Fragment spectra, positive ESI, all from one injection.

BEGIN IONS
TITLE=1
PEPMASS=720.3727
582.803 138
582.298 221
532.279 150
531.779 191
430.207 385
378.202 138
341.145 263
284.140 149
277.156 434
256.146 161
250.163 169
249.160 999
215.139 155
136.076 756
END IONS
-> No confident formula. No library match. RT 227 s.

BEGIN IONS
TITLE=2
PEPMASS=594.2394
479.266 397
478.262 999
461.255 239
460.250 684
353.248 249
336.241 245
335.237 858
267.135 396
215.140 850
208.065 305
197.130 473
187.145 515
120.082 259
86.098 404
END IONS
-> Likely formula C26H43NO10S2 ([M+H]+, ion C26H44NO10S2+). (p = 0.71). RT 228 s.
Annotated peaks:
m/z 208.065 C7H14NO4S+
m/z 335.237 C24H31O+
m/z 353.248 C24H33O2+
m/z 460.250 C23H40O7S+•
Possible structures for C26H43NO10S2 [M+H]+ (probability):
Taurocholenate sulfate, CC(C=CC(=O)NCCS(=O)(=O)O)C1CCC2C3C(O)CC4CC(OS(=O)(=O)O)CCC4(C)C3CC(O)C12C: 0.24
something else: 0.76

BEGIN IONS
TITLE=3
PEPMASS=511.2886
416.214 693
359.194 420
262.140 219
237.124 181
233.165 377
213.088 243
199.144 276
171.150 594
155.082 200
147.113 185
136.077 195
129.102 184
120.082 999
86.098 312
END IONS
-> Low-mass fragments fit 147.113 C6H15N2O2+, 86.098 C5H12N+. Commonly read as 86.098 (leucine or isoleucine immonium), though other structures fit. No confident formula. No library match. RT 229 s.

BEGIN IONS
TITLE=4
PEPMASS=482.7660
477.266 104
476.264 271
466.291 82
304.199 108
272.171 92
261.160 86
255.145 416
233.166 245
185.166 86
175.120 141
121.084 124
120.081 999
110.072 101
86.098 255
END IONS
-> Low-mass fragments fit 86.098 C5H12N+. Commonly read as 86.098 (leucine or isoleucine immonium), though other structures fit. No confident formula. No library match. RT 230 s.

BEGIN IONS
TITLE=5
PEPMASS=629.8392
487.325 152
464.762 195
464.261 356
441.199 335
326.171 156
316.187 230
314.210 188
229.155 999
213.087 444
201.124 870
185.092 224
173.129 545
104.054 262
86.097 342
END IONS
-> Low-mass fragments fit 86.097 C5H12N+. Commonly read as 86.097 (leucine or isoleucine immonium), though other structures fit. No confident formula. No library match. RT 230 s.

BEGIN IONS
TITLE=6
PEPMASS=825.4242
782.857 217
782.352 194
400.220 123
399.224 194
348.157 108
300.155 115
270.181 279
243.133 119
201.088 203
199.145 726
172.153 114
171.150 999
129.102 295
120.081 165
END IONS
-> Low-mass fragments fit 171.150 C9H19N2O+. No confident formula. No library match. RT 231 s.

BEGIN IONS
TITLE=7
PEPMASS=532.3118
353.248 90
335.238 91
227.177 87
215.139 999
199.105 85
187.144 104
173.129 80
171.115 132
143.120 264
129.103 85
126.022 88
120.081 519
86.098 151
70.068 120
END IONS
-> No confident formula. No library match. RT 231 s.

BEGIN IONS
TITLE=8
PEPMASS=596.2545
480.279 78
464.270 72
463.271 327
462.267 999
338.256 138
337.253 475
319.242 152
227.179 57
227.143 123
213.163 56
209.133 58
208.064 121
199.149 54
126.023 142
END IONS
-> [M+H]+ of C26H45NO10S2; a weak lead is 3-Sulfocholyltaurine, CC(CCC(=O)NCCS(=O)(=O)O)C1CCC2C3C(O)CC4CC(OS(=O)(=O)O)CCC4(C)C3CC(O)C12C or something close to it. Likely class: Steroids and steroid derivatives. (p = 0.53). RT 232 s.
Annotated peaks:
m/z 126.023 C2H8NO3S+
m/z 199.149 C15H19+
m/z 208.064 C7H14NO4S+
m/z 209.133 C16H17+
m/z 213.163 C16H21+
m/z 227.143 C16H19O+
m/z 227.179 C17H23+
m/z 319.242 C24H31+
m/z 337.253 C24H33O+
m/z 480.279 C22H42NO10+
Possible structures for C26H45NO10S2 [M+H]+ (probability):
3-Sulfocholyltaurine, CC(CCC(=O)NCCS(=O)(=O)O)C1CCC2C3C(O)CC4CC(OS(=O)(=O)O)CCC4(C)C3CC(O)C12C: 0.40
CC(CCC(=O)NCCS(=O)(=O)O)C1CCC2C3C(OS(=O)(=O)O)CC4CC(O)CCC4(C)C3CC(O)C12C: 0.13
CC(CCC(=O)NCCS(=O)(=O)O)C1CCC2C3C(OS(=O)(=O)O)C(O)C4CC(O)CCC4(C)C3CCC12C: 0.06
something else: 0.41

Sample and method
Organism or sample type: Mus musculus
Instrument: impact
Method: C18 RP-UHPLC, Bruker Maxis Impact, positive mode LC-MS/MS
Tags: GNPS, Metabolomics, mus musculus
Accession: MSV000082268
